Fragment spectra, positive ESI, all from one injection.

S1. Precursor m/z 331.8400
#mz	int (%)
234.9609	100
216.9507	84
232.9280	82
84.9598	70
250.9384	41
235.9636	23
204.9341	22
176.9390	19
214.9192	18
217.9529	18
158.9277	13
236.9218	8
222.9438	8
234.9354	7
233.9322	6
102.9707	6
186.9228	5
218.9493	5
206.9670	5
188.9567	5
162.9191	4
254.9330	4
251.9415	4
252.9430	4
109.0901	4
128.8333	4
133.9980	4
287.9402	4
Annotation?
Reads as inorganic or metal-containing ion. RT = 14 s

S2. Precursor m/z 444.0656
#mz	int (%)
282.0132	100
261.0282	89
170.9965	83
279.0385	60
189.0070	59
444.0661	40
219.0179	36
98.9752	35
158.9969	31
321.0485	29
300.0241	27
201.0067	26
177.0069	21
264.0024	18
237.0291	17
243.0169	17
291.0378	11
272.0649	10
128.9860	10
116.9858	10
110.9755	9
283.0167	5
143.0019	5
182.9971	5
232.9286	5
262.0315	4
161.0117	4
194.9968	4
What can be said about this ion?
Precursor loses C6H10O5 to 282.0132, C6H12O6 to 264.0024. RT = 18 s

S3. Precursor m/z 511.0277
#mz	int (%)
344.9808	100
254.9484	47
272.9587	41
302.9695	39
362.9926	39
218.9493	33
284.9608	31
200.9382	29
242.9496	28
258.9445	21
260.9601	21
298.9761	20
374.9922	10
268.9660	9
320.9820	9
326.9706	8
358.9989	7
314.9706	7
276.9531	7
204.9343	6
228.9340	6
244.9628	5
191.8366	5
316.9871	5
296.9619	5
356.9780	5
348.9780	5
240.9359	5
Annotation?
Reads as inorganic or metal-containing ion. RT = 18 s

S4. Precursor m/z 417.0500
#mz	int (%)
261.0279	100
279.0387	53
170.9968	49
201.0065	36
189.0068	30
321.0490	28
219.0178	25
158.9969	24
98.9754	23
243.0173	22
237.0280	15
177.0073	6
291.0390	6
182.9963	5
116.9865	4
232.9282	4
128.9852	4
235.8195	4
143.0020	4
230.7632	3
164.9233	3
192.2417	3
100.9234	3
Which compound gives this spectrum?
Formula candidates: C17H13N4O7S+, score 0.23. RT = 19 s

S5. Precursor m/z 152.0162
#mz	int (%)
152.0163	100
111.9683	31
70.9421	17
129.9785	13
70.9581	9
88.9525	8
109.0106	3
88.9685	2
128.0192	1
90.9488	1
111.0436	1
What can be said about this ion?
Reads as inorganic or metal-containing ion. RT = 146 s

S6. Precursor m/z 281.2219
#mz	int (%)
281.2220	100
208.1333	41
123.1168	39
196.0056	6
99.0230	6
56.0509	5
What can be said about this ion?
Ion C16H29N2O2+, likely [M+H]+ of C16H28N2O2; structure open. RT = 169 s.
Annotated peaks: 123.1168 C9H15+; 208.1333 C12H18NO2+ (C4H11N lost); 281.2220 C16H29N2O2+ (precursor)

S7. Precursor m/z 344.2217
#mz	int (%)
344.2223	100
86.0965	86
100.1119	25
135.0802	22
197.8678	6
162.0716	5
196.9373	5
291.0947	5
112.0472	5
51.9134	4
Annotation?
Best ion formula, uncertain: C21H30NO3+. RT = 252 s.
Annotated peaks: 86.0965 C5H12N+; 100.1119 C6H14N+; 135.0802 C9H11O+; 344.2223 C21H30NO3+ (precursor)

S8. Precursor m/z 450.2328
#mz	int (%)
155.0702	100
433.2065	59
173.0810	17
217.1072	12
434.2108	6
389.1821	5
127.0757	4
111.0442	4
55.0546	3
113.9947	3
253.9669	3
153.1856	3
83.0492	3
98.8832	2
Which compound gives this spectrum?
[M+NH4]+ of C20H32O10, probably 1,4,7,14,17,20-hexaoxacyclohexacosane-8,13,21,26-tetrone, O=C1CCCCC(=O)OCCOCCOC(=O)CCCCC(=O)OCCOCCO1. Class: Carboxylic acids and derivatives. RT = 261 s.
Annotated peaks: 155.0702 C8H11O3+; 173.0810 C8H13O4+; 217.1072 C10H17O5+; 389.1821 C18H29O9+ (C2H7NO lost); 433.2065 C20H33O10+ (NH3 lost)
Possible structures for C20H32O10 [M+NH4]+ (probability): 1,4,7,14,17,20-hexaoxacyclohexacosane-8,13,21,26-tetrone, O=C1CCCCC(=O)OCCOCCOC(=O)CCCCC(=O)OCCOCCO1, p=72%; other, p=28%

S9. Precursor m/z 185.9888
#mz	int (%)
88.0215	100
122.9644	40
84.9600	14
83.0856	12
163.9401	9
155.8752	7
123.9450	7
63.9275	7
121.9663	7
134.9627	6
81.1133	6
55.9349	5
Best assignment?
Reads as inorganic or metal-containing ion. RT = 271 s

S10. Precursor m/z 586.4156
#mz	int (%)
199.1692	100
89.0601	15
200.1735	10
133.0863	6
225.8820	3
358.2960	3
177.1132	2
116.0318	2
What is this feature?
[M+NH4]+ of C28H56O11, probably CCCCCCCCCC(=O)OCCOCCOCCOCCOCCOCCOCCOCCOCCO. Class: Fatty Acyls. RT = 360 s.
Annotated peaks: 89.0601 C4H9O2+; 133.0863 C6H13O3+; 199.1692 C12H23O2+
Possible structures for C28H56O11 [M+NH4]+ (probability): CCCCCCCCCC(=O)OCCOCCOCCOCCOCCOCCOCCOCCOCCO, p=71%; other, p=29%

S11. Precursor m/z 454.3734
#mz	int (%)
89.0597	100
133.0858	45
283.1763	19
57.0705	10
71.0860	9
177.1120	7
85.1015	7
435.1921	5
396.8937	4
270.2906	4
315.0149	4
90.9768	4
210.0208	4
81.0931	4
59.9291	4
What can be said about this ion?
[M+NH4]+ of C23H48O7; a weak lead is CCCCCCCCCCCOCCOCCOCCOCCOCCOCCO or something close to it. Class: Organooxygen compounds. RT = 401 s.
Annotated peaks: 57.0705 C4H9+; 71.0860 C5H11+; 85.1015 C6H13+; 89.0597 C4H9O2+; 133.0858 C6H13O3+; 177.1120 C8H17O4+; 283.1763 C12H27O7+
Possible structures for C23H48O7 [M+NH4]+ (probability): CCCCCCCCCCCOCCOCCOCCOCCOCCOCCO, p=65%; other, p=35%

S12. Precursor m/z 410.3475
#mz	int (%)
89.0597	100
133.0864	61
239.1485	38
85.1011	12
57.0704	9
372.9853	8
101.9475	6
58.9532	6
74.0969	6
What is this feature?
[M+NH4]+ of C21H44O6; a weak lead is 2-[2-[2-[2-(2-undecoxyethoxy)ethoxy]ethoxy]ethoxy]ethanol, CCCCCCCCCCCOCCOCCOCCOCCOCCO or something close to it. Class: Organooxygen compounds. RT = 402 s.
Annotated peaks: 57.0704 C4H9+; 85.1011 C6H13+; 239.1485 C10H23O6+
Possible structures for C21H44O6 [M+NH4]+ (probability): 2-[2-[2-[2-(2-undecoxyethoxy)ethoxy]ethoxy]ethoxy]ethanol, CCCCCCCCCCCOCCOCCOCCOCCOCCO, p=55%; CC(C)CCCCCCCCOCCOCCOCCOCCOCCO, p=6%; CCCCCCCC(C)CCOCCOCCOCCOCCOCCO, p=5%; CCC(C)CCCCCCCOCCOCCOCCOCCOCCO, p=5%; other, p=29%

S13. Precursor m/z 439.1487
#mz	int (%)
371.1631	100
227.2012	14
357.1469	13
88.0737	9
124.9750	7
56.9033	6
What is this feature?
Formula candidates: C19H29NaO8P+, score 0.21. RT = 408 s

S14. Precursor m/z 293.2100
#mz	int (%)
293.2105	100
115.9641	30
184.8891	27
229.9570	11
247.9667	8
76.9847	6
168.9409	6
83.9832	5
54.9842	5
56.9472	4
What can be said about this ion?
Best ion formula, uncertain: C18H29O3+. This scan alone may not settle the call. RT = 421 s

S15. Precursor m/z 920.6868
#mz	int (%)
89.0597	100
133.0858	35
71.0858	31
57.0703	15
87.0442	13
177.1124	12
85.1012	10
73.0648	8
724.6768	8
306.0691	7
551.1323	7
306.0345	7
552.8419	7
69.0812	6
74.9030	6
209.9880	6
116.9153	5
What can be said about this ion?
Likely CCCCCCCCCCCCCCCCOCCOCCOCCOCCOCCOCCOCCOCCOCCOCCOCCOCCOCCOCCOCCO or a close isomer (C46H94O16, [M+NH4]+). RT = 499 s.
Annotated peaks: 57.0703 C4H9+; 71.0858 C5H11+; 73.0648 C4H9O+; 85.1012 C6H13+; 87.0442 C4H7O2+; 89.0597 C4H9O2+; 133.0858 C6H13O3+; 177.1124 C8H17O4+; 209.9880 C4H4NO9+
Possible structures for C46H94O16 [M+NH4]+ (probability): CCCCCCCCCCCCCCCCOCCOCCOCCOCCOCCOCCOCCOCCOCCOCCOCCOCCOCCOCCOCCO, p=70%; other, p=30%

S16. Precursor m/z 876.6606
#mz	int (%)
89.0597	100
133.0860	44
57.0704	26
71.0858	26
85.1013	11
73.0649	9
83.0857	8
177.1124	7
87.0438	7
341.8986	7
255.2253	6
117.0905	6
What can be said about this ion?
[M+NH4]+ of C44H90O15; a weak lead is CCCCCCCCCCCCCCCCOCCOCCOCCOCCOCCOCCOCCOCCOCCOCCOCCOCCOCCOCCO or something close to it. Class: Organooxygen compounds. RT = 502 s.
Annotated peaks: 57.0704 C4H9+; 71.0858 C5H11+; 73.0649 C4H9O+; 83.0857 C6H11+; 85.1013 C6H13+; 87.0438 C4H7O2+; 89.0597 C4H9O2+; 117.0905 C6H13O2+; 133.0860 C6H13O3+; 177.1124 C8H17O4+
Possible structures for C44H90O15 [M+NH4]+ (probability): CCCCCCCCCCCCCCCCOCCOCCOCCOCCOCCOCCOCCOCCOCCOCCOCCOCCOCCOCCO, p=59%; other, p=41%

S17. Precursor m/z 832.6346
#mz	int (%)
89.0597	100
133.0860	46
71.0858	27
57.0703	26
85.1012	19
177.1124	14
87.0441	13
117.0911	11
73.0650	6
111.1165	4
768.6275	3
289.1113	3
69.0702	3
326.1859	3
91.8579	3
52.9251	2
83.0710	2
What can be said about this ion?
Ion C42H90NO14+, likely [M+NH4]+ of C42H86O14; structure open. Class: Organooxygen compounds. RT = 503 s.
Annotated peaks: 57.0703 C4H9+; 71.0858 C5H11+; 73.0650 C4H9O+; 85.1012 C6H13+; 87.0441 C4H7O2+; 89.0597 C4H9O2+; 117.0911 C6H13O2+; 133.0860 C6H13O3+; 177.1124 C8H17O4+
Possible structures for C42H86O14 [M+NH4]+ (probability): CCCCCCCCCCCCCCCCOCCOCCOCCOCCOCCOCCOCCOCCOCCOCCOCCOCCOCCO, p=46%; other, p=54%

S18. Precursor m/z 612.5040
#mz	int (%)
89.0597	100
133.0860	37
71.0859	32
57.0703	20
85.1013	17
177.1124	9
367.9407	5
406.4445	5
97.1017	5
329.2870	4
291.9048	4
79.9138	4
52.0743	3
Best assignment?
[M+NH4]+ of C32H66O9; a weak lead is CCCCCCCCCCCCCCCCOCCOCCOCCOCCOCCOCCOCCOCCO or something close to it. Class: Organooxygen compounds. RT = 511 s.
Annotated peaks: 57.0703 C4H9+; 71.0859 C5H11+; 85.1013 C6H13+; 97.1017 C7H13+
Possible structures for C32H66O9 [M+NH4]+ (probability): CCCCCCCCCCCCCCCCOCCOCCOCCOCCOCCOCCOCCOCCO, p=68%; other, p=32%

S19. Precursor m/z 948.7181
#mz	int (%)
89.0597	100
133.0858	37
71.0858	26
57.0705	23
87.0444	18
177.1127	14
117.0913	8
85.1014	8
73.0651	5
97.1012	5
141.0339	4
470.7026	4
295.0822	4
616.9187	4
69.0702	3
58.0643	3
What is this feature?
Ion C48H102NO16+, likely [M+NH4]+ of C48H98O16; structure open. Class: Organooxygen compounds. RT = 538 s.
Annotated peaks: 57.0705 C4H9+; 71.0858 C5H11+; 73.0651 C4H9O+; 85.1014 C6H13+; 87.0444 C4H7O2+; 89.0597 C4H9O2+; 97.1012 C7H13+; 117.0913 C6H13O2+; 133.0858 C6H13O3+; 177.1127 C8H17O4+
Possible structures for C48H98O16 [M+NH4]+ (probability): CCCCCCCCCCCCCCCCCCOCCOCCOCCOCCOCCOCCOCCOCCOCCOCCOCCOCCOCCOCCOCCO, p=48%; other, p=52%

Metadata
Instrument: Q Exactive
Sample metadata: run type: blank
Dataset: ONR Primary - Rat - fecal
